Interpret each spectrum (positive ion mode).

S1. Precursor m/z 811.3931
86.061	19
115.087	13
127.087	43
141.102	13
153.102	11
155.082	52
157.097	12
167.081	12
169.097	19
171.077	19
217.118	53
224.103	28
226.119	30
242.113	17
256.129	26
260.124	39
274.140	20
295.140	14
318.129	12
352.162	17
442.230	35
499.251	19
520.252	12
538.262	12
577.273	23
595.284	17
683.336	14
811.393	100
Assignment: Ion C34H55N10O13+, likely [M+H]+ of C34H54N10O13; structure open. Observed at 1.2 min.
Peaks: 86.061: C4H8NO+; 115.087: C5H11N2O+; 127.087: C6H11N2O+; 141.102: C7H13N2O+; 153.102: C8H13N2O+; 155.082: C7H11N2O2+; 157.097: C7H13N2O2+; 167.081: C8H11N2O2+; 169.097: C8H13N2O2+; 171.077: C7H11N2O3+; 217.118: C9H17N2O4+; 224.103: C10H14N3O3+; 226.119: C10H16N3O3+; 242.113: C10H16N3O4+; 256.129: C11H18N3O4+; 260.124: C10H18N3O5+; 274.140: C11H20N3O5+; 318.129: C12H20N3O7+; 811.393: precursor
Ranked candidates for C34H54N10O13 [M+H]+: CC(N)C(=O)NCC(=O)N1CCCC1C(=O)NC(CO)C(=O)NCC(=O)N1CCCC1C(=O)NC(C)C(=O)NCC(=O)N1CCCC1C(=O)NC(C(=O)O)C(C)O (in silico) (0.13); not listed (0.87)

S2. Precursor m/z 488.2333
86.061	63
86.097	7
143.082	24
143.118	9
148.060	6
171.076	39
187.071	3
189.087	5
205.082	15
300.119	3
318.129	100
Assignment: Tentatively CC(C)CC(NC(=O)CN)C(=O)N1CC(O)CC1C(=O)NCC(=O)NC(CCC(=O)O)C(=O)O or a related isomer (C20H33N5O9, [M+H]+). Class: Carboxylic acids and derivatives. Observed at 1.3 min.
Peaks: 86.061: C4H8NO+; 86.097: C5H12N+; 143.082: C6H11N2O2+; 143.118: C7H15N2O+; 148.060: C5H10NO4+; 171.076: C7H11N2O3+; 189.087: C7H13N2O4+; 205.082: C7H13N2O5+; 318.129: C12H20N3O7+
Ranked candidates for C20H33N5O9 [M+H]+: CC(C)CC(NC(=O)CN)C(=O)N1CC(O)CC1C(=O)NCC(=O)NC(CCC(=O)O)C(=O)O (0.41); CCC(C)C(NC(=O)CN)C(=O)N1CC(O)CC1C(=O)NCC(=O)NC(CCC(=O)O)C(=O)O (in silico) (0.04); not listed (0.55)

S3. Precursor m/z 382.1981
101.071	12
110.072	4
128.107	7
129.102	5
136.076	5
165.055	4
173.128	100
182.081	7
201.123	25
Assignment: Tentatively Thr-Val-Tyr, CC(C)C(NC(=O)C(N)C(C)O)C(=O)NC(Cc1ccc(O)cc1)C(=O)O or a related isomer (C18H27N3O6, [M+H]+). Observed at 1.2 min.
Peaks: 101.071: C4H9N2O+; 128.107: C7H14NO+; 129.102: C6H13N2O+; 136.076: C8H10NO+; 173.128: C8H17N2O2+; 182.081: C9H12NO3+; 201.123: C9H17N2O3+
Ranked candidates for C18H27N3O6 [M+H]+: Thr-Val-Tyr, CC(C)C(NC(=O)C(N)C(C)O)C(=O)NC(Cc1ccc(O)cc1)C(=O)O (0.40); not listed (0.60)

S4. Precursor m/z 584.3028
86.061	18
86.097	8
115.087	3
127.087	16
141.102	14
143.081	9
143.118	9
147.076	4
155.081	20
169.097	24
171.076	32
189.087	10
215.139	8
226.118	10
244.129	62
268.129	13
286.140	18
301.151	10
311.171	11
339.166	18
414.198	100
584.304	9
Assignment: Best ion formula, uncertain: C25H42N7O9+. Observed at 1.3 min.
Peaks: 86.061: C4H8NO+; 86.097: C5H12N+; 127.087: C6H11N2O+; 141.102: C7H13N2O+; 143.081: C6H11N2O2+; 143.118: C7H15N2O+; 155.081: C7H11N2O2+; 169.097: C8H13N2O2+; 171.076: C7H11N2O3+; 189.087: C7H13N2O4+; 215.139: C10H19N2O3+; 226.118: C10H16N3O3+; 244.129: C10H18N3O4+; 268.129: C12H18N3O4+; 286.140: C12H20N3O5+; 414.198: C17H28N5O7+; 584.304: precursor

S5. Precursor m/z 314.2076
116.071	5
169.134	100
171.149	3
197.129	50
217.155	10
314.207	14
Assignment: Tentatively Pro-Val-Val, CC(C)C(NC(=O)C(NC(=O)C1CCCN1)C(C)C)C(=O)O or a related isomer (C15H27N3O4, [M+H]+). Observed at 1.2 min.
Peaks: 116.071: C5H10NO2+; 169.134: C9H17N2O+; 197.129: C10H17N2O2+; 217.155: C10H21N2O3+ loss of C5H7NO; 314.207: precursor
Ranked candidates for C15H27N3O4 [M+H]+: Pro-Val-Val, CC(C)C(NC(=O)C(NC(=O)C1CCCN1)C(C)C)C(=O)O (0.46); not listed (0.54)

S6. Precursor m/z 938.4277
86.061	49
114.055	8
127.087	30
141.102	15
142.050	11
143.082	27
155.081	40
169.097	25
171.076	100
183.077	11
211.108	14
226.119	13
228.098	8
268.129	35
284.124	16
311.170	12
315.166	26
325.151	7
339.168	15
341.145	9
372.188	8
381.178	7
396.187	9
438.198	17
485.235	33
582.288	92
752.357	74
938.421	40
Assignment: Best ion formula, uncertain: C39H60N11O16+. Observed at 1.3 min.
Peaks: 86.061: C4H8NO+; 114.055: C5H8NO2+; 127.087: C6H11N2O+; 141.102: C7H13N2O+; 142.050: C6H8NO3+; 143.082: C6H11N2O2+; 155.081: C7H11N2O2+; 169.097: C8H13N2O2+; 171.076: C7H11N2O3+; 183.077: C8H11N2O3+; 211.108: C10H15N2O3+; 226.119: C10H16N3O3+; 268.129: C12H18N3O4+; 284.124: C12H18N3O5+; 339.168: C16H19N8O+; 938.421: precursor

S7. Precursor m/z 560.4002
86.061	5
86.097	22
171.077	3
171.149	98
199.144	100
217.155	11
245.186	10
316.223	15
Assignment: By mass alone: 171.149 C9H19N2O+, 86.097 C5H12N+. Commonly read as 86.097 (leucine or isoleucine immonium), though other structures fit. No formula scored well. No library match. Observed at 1.3 min.

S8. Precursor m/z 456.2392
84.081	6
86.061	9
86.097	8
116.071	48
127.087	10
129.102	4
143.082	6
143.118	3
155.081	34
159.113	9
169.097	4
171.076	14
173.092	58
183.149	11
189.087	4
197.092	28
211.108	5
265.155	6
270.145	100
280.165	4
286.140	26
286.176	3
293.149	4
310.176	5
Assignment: By mass alone: 173.092 C7H13N2O3+, 171.076 C7H11N2O3+, 159.113 C7H15N2O2+, 155.081 C7H11N2O2+, 143.082 C6H11N2O2+, 127.087 C6H11N2O+, 116.071 C5H10NO2+, 86.097 C5H12N+, 86.061 C4H8NO+, 84.081 C5H10N+. No formula scored well. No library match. Observed at 1.2 min.

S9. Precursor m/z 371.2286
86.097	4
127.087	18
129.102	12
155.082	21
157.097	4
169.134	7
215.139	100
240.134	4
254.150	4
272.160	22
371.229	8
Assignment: Best ion formula, uncertain: C17H31N4O5+. A better scan would help confirm this. Observed at 1.3 min.
Peaks: 127.087: C6H11N2O+; 129.102: C6H13N2O+; 155.082: C7H11N2O2+; 169.134: C9H17N2O+; 215.139: C10H19N2O3+; 254.150: C12H20N3O3+; 272.160: C12H22N3O4+ loss of C5H9NO; 371.229: precursor
Ranked candidates: Glu-Lys-Leu, CC(C)CC(NC(=O)C(CCCCN)NC(=O)C(N)CCC(=O)O)C(=O)O as [M+H-H2O]+ (0.04); CC(C)CC(NC(=O)C(CCCCN)NC(=O)C1CCC(=O)N1)C(=O)O as [M+H]+ (in silico) (0.03); Glu-Lys-Ile, CCC(C)C(NC(=O)C(CCCCN)NC(=O)C(N)CCC(=O)O)C(=O)O as [M+H-H2O]+ (0.03); not listed (0.90)

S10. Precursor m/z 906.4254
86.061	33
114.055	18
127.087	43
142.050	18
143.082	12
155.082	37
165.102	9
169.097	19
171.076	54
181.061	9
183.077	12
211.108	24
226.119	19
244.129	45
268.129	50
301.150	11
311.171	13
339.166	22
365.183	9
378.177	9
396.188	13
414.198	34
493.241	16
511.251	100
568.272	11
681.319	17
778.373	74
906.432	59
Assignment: By mass alone: 171.076 C7H11N2O3+, 169.097 C8H13N2O2+, 165.102 C9H13N2O+, 155.082 C7H11N2O2+, 143.082 C6H11N2O2+, 142.050 C6H8NO3+, 127.087 C6H11N2O+, 114.055 C5H8NO2+, 86.061 C4H8NO+. No formula scored well. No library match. Observed at 1.3 min.

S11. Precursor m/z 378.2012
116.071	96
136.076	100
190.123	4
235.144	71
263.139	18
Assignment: Tentatively Tyr-Val-Pro, CC(C)C(NC(=O)C(N)Cc1ccc(O)cc1)C(=O)N1CCCC1C(=O)O or a related isomer (C19H27N3O5, [M+H]+). Class: Carboxylic acids and derivatives. Observed at 1.2 min.
Peaks: 116.071: C5H10NO2+; 136.076: C8H10NO+; 235.144: C13H19N2O2+; 263.139: C14H19N2O3+
Ranked candidates for C19H27N3O5 [M+H]+: Val-Tyr-Pro, CC(C)C(N)C(=O)NC(Cc1ccc(O)cc1)C(=O)N1CCCC1C(=O)O (0.27); Tyr-Val-Pro, CC(C)C(NC(=O)C(N)Cc1ccc(O)cc1)C(=O)N1CCCC1C(=O)O (0.20); not listed (0.53)

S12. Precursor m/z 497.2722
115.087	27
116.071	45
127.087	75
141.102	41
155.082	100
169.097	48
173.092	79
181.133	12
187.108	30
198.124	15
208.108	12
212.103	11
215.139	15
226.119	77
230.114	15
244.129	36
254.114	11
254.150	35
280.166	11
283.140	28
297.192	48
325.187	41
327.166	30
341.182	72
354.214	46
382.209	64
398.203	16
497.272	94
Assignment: Ion C22H37N6O7+, likely [M+H]+ of C22H36N6O7; structure open. Observed at 1.2 min.
Peaks: 115.087: C5H11N2O+; 116.071: C5H10NO2+; 127.087: C6H11N2O+; 141.102: C7H13N2O+; 155.082: C7H11N2O2+; 169.097: C8H13N2O2+; 173.092: C7H13N2O3+; 181.133: C10H17N2O+; 187.108: C8H15N2O3+; 198.124: C9H16N3O2+; 208.108: C10H14N3O2+; 212.103: C9H14N3O3+; 215.139: C10H19N2O3+; 226.119: C10H16N3O3+; 230.114: C9H16N3O4+; 244.129: C10H18N3O4+; 254.114: C11H16N3O4+; 254.150: C12H20N3O3+; 280.166: C14H22N3O3+; 283.140: C12H19N4O4+; 325.187: C15H25N4O4+; 327.166: C14H23N4O5+; 341.182: C15H25N4O5+; 354.214: C16H28N5O4+; 382.209: C17H28N5O5+; 398.203: C17H28N5O6+ loss of C5H9NO; 497.272: precursor
Ranked candidates for C22H36N6O7 [M+H]+: CC(NC(=O)C1CCCN1C(=O)CNC(=O)C(N)C(C)C)C(=O)NCC(=O)N1CCCC1C(=O)O (in silico) (0.10); not listed (0.90)

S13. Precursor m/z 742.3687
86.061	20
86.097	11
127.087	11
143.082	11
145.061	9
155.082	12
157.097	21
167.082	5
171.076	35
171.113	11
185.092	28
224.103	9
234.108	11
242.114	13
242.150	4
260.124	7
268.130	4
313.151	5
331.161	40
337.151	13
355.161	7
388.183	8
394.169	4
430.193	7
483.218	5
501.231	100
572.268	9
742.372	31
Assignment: By mass alone: 171.076 C7H11N2O3+, 167.082 C8H11N2O2+, 157.097 C7H13N2O2+, 155.082 C7H11N2O2+, 145.061 C5H9N2O3+, 143.082 C6H11N2O2+, 127.087 C6H11N2O+, 86.097 C5H12N+, 86.061 C4H8NO+. No formula scored well. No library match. Observed at 1.3 min.

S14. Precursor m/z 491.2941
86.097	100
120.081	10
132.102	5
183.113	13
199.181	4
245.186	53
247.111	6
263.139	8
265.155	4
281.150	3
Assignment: Candidate ion formulas, none certain: C27H43N2O4S+ 0.67. Assuming C27H43N2O4S+: fragment formulas: 265.155 C14H21N2O3+, 263.139 C14H19N2O3+, 247.111 C10H19N2O3S+, 245.186 C12H25N2O3+, 199.181 C11H23N2O+, 183.113 C9H15N2O2+, 132.102 C6H14NO2+, 120.081 C8H10N+, 86.097 C5H12N+. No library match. Observed at 1.3 min.

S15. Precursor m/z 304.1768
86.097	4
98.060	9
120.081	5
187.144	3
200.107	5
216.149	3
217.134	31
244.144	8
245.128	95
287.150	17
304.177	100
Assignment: Tentatively N=C(N)NCCCC1NC(=O)C(Cc2ccccc2)NC1=O or a related isomer (C15H21N5O2, [M+H]+). Observed at 1.2 min.
Peaks: 98.060: C5H8NO+; 120.081: C8H10N+; 200.107: C13H14NO+; 217.134: C13H17N2O+ loss of C2H5N3O; 244.144: C14H18N3O+ loss of CH4N2O; 245.128: C14H17N2O2+ loss of CH5N3; 287.150: C15H19N4O2+ loss of NH3; 304.177: precursor
Ranked candidates for C15H21N5O2 [M+H]+: N=C(N)NCCCC1NC(=O)C(Cc2ccccc2)NC1=O (0.58); not listed (0.42)

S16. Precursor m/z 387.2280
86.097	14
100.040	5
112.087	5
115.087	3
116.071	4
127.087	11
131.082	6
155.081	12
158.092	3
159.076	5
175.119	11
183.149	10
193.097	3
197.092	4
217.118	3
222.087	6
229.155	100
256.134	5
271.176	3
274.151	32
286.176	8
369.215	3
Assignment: By mass alone: 155.081 C7H11N2O2+, 131.082 C5H11N2O2+, 127.087 C6H11N2O+, 100.040 C4H6NO2+, 86.097 C5H12N+. No formula scored well. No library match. Observed at 1.2 min.

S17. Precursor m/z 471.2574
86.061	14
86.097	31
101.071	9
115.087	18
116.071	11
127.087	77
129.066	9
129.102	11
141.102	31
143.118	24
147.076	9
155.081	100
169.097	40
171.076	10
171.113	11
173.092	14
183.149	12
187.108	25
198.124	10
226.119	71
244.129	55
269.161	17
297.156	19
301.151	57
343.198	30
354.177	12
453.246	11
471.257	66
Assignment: Best ion formula, uncertain: C20H35N6O7+. This ion alone may not settle the call. Observed at 1.2 min.
Peaks: 86.061: C4H8NO+; 86.097: C5H12N+; 101.071: C4H9N2O+; 115.087: C5H11N2O+; 116.071: C5H10NO2+; 127.087: C6H11N2O+; 129.066: C5H9N2O2+; 129.102: C6H13N2O+; 141.102: C7H13N2O+; 143.118: C7H15N2O+; 147.076: C5H11N2O3+; 155.081: C7H11N2O2+; 169.097: C8H13N2O2+; 171.076: C7H11N2O3+; 171.113: C8H15N2O2+; 173.092: C7H13N2O3+; 183.149: C10H19N2O+; 187.108: C8H15N2O3+; 198.124: C9H16N3O2+; 226.119: C10H16N3O3+; 244.129: C10H18N3O4+; 297.156: C13H21N4O4+; 301.151: C12H21N4O5+; 343.198: C15H27N4O5+; 354.177: C15H24N5O5+; 453.246: C20H33N6O6+ loss of H2O; 471.257: precursor

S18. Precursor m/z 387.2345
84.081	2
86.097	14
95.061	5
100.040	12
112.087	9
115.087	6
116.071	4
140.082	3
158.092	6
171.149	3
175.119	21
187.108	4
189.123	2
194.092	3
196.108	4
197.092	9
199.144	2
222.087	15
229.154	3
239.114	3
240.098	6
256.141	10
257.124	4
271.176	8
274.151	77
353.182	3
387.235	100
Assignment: Ion C16H31N6O5+, likely [M+H]+ of C16H30N6O5; structure open. Observed at 1.2 min.
Peaks: 86.097: C5H12N+; 95.061: C5H7N2+; 100.040: C4H6NO2+; 112.087: C5H10N3+; 115.087: C5H11N2O+; 116.071: C5H10NO2+; 158.092: C6H12N3O2+; 175.119: C6H15N4O2+; 187.108: C8H15N2O3+; 196.108: C9H14N3O2+; 197.092: C9H13N2O3+; 229.154: C11H21N2O3+; 239.114: C10H15N4O3+; 240.098: C10H14N3O4+; 256.141: C10H18N5O3+; 257.124: C10H17N4O4+; 271.176: C12H23N4O3+; 274.151: C10H20N5O4+; 387.235: precursor

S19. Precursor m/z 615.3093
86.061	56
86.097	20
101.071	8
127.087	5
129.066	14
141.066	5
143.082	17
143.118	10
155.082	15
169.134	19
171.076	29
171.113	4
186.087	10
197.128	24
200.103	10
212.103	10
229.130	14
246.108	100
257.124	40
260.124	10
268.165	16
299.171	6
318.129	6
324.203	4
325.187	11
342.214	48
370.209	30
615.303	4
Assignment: Best ion formula, uncertain: C25H43N8O10+. Observed at 1.2 min.
Peaks: 86.061: C4H8NO+; 86.097: C5H12N+; 101.071: C4H9N2O+; 127.087: C6H11N2O+; 129.066: C5H9N2O2+; 141.066: C6H9N2O2+; 143.082: C6H11N2O2+; 143.118: C7H15N2O+; 155.082: C7H11N2O2+; 169.134: C9H17N2O+; 171.076: C7H11N2O3+; 171.113: C8H15N2O2+; 186.087: C7H12N3O3+; 197.128: C10H17N2O2+; 200.103: C8H14N3O3+; 212.103: C9H14N3O3+; 229.130: C9H17N4O3+; 246.108: C9H16N3O5+; 260.124: C10H18N3O5+; 268.165: C13H22N3O3+; 318.129: C12H20N3O7+; 615.303: precursor

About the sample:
Mass spectrometer: Q Exactive
Extract: PPL SPE, acidified to pH 2
Medium: iron-supplemented medium
Run type: medium control
Study: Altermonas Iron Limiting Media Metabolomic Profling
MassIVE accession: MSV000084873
